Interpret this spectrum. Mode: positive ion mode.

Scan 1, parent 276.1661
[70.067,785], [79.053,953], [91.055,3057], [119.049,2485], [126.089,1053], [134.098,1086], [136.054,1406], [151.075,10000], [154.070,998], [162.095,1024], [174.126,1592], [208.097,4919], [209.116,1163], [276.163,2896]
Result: No formula scored well. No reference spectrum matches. It comes off at 12.6 min.

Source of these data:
Source given for the study: vinegar
Acquired on: Agilent 5977B,  TripleTOF5600
Material: commercial vinegar
Study: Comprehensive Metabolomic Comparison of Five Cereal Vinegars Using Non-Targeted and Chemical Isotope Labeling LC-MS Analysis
Tags: GC-MS, LC-MS
